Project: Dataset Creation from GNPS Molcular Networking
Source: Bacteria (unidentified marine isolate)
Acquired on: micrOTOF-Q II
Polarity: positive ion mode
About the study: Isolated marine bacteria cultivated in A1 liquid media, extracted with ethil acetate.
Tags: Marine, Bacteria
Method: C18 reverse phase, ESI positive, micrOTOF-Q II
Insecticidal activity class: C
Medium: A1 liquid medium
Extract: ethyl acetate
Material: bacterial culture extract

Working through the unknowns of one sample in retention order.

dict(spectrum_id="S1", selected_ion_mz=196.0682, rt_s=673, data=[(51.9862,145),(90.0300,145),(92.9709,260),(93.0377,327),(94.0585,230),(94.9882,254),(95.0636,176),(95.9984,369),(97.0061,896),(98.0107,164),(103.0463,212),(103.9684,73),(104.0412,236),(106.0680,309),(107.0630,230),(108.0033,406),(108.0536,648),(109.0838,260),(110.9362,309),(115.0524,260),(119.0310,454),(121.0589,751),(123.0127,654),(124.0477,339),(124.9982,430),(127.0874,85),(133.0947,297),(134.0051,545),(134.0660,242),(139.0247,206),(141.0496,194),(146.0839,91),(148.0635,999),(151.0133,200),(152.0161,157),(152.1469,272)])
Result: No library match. No confident formula. Neutral losses: CH4S to 148.0635. Low-mass fragments fit 133.0947 C5H13N2O2+.

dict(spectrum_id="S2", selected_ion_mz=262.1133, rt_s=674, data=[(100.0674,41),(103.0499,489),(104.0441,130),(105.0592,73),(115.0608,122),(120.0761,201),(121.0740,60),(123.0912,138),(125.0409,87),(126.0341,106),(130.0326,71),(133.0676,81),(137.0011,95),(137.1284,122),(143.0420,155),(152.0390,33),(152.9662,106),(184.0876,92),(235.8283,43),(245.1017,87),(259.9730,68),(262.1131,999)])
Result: Best ion formula, uncertain: C12H16N5S+. This ion alone may not settle the call.

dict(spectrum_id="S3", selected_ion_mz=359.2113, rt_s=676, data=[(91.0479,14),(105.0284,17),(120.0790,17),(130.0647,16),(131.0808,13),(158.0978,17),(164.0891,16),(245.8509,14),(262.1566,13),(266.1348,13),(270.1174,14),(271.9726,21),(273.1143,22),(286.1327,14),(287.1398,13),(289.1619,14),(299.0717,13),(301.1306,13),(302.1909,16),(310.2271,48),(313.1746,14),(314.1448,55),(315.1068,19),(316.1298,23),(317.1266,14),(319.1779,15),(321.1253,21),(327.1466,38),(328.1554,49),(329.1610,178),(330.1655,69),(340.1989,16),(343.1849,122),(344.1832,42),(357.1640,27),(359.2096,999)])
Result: Best ion formula, uncertain: C24H27N2O+.

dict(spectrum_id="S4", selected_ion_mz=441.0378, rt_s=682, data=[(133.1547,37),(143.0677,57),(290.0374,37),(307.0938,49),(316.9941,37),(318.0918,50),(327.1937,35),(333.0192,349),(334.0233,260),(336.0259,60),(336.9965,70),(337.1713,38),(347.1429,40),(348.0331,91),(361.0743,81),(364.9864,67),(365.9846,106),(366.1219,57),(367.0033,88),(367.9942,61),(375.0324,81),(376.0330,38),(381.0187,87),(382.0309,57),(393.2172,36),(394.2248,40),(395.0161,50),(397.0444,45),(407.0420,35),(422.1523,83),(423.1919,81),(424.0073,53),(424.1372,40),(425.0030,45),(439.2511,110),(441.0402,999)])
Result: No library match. No confident formula. Neutral losses: NH3 to 424.0073, CO2 to 397.0444.

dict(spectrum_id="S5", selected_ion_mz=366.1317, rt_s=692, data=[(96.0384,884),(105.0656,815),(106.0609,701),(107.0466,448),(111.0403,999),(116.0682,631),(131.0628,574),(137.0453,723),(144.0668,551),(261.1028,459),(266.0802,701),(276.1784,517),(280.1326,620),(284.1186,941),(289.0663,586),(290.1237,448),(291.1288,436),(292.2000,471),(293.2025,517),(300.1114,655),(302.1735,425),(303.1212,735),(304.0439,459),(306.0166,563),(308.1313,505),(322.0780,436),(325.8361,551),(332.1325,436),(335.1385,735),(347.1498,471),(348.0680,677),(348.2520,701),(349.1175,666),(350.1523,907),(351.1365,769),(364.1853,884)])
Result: The ion is C19H21NNaO5+. This ion alone may not settle the call.

dict(spectrum_id="S6", selected_ion_mz=709.2725, rt_s=692, data=[(97.0604,73,"C4H10NaO+"),(262.0768,80,"C6H16NO10+"),(273.0927,117),(287.1338,87),(288.0982,98),(297.1263,80),(313.1261,72),(316.1244,73,"C10H22NO10+"),(336.1783,91),(338.1316,76),(339.1425,65),(343.0878,101),(344.2228,92),(345.2125,74),(349.1989,79),(354.0649,83),(365.1873,130),(366.1316,999),(367.1367,559),(368.1508,171),(369.1441,88),(377.1464,117),(383.2652,66),(384.1362,83),(401.1378,73),(417.1519,79),(430.4341,67),(432.0879,66),(433.3130,88),(436.1691,67),(448.2117,66),(674.1666,66),(706.4573,507),(706.6352,80),(707.2817,76),(707.4567,193)])
Result: [2M+Na]+ of C19H21NO5; probably n-feruloyl-3-methoxytyramine, COc1cc(C=CC(=O)NCCc2ccc(O)c(OC)c2)ccc1O or a near isomer. This ion alone may not settle the call.

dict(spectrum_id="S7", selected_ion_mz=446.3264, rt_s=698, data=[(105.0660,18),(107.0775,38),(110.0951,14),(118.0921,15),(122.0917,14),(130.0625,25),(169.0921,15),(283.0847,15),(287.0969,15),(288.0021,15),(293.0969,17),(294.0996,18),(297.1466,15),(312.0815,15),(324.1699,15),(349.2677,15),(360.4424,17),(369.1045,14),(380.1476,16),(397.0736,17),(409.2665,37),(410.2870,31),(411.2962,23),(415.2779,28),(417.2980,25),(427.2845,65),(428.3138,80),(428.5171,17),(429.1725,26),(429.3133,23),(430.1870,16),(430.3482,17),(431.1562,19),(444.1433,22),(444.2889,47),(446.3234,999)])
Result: Best ion formula, uncertain: C27H44NO4+.

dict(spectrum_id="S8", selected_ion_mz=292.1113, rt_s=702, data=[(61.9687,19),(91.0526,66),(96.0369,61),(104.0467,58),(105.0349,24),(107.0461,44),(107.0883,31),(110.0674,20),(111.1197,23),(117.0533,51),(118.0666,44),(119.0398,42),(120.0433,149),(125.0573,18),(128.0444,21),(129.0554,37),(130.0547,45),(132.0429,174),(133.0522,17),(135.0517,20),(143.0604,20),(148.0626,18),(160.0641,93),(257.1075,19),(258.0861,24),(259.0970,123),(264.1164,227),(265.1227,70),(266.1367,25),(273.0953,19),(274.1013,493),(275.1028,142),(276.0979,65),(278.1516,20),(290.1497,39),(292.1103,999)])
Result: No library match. No confident formula. Neutral losses: H2O to 274.1013, CO to 264.1164. Low-mass fragments fit 117.0533 C5H9O3+.

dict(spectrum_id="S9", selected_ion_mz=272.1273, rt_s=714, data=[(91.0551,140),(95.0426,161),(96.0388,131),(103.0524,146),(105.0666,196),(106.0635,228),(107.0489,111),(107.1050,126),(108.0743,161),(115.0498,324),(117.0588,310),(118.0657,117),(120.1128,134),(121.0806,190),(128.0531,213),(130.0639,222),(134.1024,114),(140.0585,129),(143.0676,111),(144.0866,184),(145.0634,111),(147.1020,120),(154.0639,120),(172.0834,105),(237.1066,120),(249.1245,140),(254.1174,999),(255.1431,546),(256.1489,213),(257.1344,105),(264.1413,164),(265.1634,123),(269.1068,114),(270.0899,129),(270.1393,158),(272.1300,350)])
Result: Best ion formula, uncertain: C16H18NO3+. Much of the strong signal is not assigned to this ion.

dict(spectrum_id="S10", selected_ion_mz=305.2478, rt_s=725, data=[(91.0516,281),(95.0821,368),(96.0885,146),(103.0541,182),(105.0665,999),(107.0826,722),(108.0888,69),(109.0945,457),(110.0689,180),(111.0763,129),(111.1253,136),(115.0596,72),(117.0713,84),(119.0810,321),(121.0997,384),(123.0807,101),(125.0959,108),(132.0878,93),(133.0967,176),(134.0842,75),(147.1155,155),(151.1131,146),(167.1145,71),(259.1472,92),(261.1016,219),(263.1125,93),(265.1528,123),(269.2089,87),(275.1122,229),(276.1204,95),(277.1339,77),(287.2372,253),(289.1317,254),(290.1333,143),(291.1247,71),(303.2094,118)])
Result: The ion is C20H33O2+. Much of the strong signal is not assigned to this ion.

dict(spectrum_id="S11", selected_ion_mz=467.3387, rt_s=733, data=[(91.0510,58),(93.0649,32),(95.0810,158),(105.0708,143,"C8H9+"),(107.0851,118,"C8H11+"),(109.1027,57),(119.0863,53,"C9H11+"),(133.0927,40),(265.1856,46),(267.1823,48),(269.1918,45),(271.2054,53),(277.1917,34),(283.2033,53),(285.1799,34),(293.2204,77),(311.2357,45),(313.2159,33),(319.2311,34),(349.2945,57,"C19H41O5+"),(359.2741,223,"C20H39O5+"),(360.2722,56),(375.2515,35),(377.2818,801,"C27H37O+ loss of H10O5"),(378.2974,124),(395.2958,663,"C27H39O2+ loss of H8O4"),(396.2971,190),(413.3045,999,"C27H41O3+ loss of 3 H2O"),(414.3108,230),(415.3102,86),(431.3162,914,"C27H43O4+ loss of 2 H2O"),(432.3163,220),(433.3161,50),(449.3231,259,"C27H45O5+ loss of H2O"),(451.3295,33),(465.2639,35)])
Result: C27H47O6+; most likely C27H46O6 as [M+H]+. No structure assigned.

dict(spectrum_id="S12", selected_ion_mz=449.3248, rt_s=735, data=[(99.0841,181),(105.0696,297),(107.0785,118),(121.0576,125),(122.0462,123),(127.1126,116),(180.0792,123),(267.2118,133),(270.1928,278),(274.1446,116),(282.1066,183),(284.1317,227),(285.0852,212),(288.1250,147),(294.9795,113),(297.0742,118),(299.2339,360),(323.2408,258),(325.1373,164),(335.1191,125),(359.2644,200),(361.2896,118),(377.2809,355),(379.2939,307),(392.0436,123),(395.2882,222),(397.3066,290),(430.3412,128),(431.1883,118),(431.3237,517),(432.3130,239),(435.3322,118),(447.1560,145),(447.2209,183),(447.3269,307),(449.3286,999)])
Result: Best ion formula, uncertain: C27H45O5+. This ion alone may not settle the call. Much of the strong signal is not assigned to this ion.

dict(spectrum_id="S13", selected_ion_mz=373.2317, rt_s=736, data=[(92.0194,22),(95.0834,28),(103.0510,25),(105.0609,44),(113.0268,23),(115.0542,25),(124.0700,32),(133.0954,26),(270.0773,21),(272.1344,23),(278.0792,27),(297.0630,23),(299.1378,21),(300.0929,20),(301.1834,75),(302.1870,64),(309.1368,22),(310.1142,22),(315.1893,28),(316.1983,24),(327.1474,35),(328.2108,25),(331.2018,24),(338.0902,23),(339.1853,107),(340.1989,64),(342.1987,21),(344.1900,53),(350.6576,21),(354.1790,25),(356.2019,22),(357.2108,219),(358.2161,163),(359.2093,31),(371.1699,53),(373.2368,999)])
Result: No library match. Ranked ion formulas (unconfirmed): C22H33N2OS+ (67% of fragment height). Neutral losses: CH3NO to 328.2108.

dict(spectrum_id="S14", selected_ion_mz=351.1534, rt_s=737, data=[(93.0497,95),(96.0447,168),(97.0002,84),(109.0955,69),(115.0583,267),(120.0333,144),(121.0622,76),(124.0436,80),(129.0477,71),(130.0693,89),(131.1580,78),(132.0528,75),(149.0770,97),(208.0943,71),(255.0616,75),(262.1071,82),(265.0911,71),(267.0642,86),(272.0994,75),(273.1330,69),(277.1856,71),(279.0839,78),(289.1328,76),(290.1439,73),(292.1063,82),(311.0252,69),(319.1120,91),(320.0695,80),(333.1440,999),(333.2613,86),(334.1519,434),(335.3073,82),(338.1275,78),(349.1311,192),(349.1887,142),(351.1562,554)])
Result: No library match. Ranked ion formulas (unconfirmed): C21H23N2OS+ (57% of fragment height).

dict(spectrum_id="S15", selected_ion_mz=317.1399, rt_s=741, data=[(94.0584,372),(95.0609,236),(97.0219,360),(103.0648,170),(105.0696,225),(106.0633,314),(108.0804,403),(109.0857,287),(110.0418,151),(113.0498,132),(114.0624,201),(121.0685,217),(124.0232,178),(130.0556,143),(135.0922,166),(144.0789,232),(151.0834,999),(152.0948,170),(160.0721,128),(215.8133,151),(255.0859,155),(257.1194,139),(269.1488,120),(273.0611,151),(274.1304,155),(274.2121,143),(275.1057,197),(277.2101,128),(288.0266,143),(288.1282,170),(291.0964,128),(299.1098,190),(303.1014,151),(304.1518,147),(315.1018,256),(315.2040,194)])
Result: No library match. No confident formula. Neutral losses: HNCO to 274.1304, C2H4O2 to 257.1194, C8H13NO5 to 114.0624. Low-mass fragments fit 95.0609 C5H7N2+.

dict(spectrum_id="S16", selected_ion_mz=406.3176, rt_s=752, data=[(91.0507,90),(121.0945,95),(216.9850,57),(270.2096,86),(271.2208,55),(274.2081,45),(288.2205,56),(291.1991,83),(292.2641,106,"C19H34NO+"),(293.2650,99),(306.1532,52),(309.2639,63),(310.2740,206,"C19H36NO2+ loss of C2H8O4"),(311.2758,63),(315.1854,95),(327.1971,62),(329.2933,63),(330.7102,56),(334.2669,300),(335.2774,160,"C18H39O5+ loss of C3H5NO"),(342.0792,52),(351.0947,48),(352.2841,999,"C21H38NO3+ loss of 3 H2O"),(353.2755,231),(354.2807,173),(362.1405,68),(369.2445,90),(370.2950,738,"C21H40NO4+ loss of 2 H2O"),(371.2934,146),(387.1450,63),(388.1316,49),(388.3034,198,"C21H42NO5+ loss of H2O"),(389.1556,51),(394.0075,63),(399.1332,54),(404.1571,87)])
Result: Best ion formula, uncertain: C21H44NO6+.
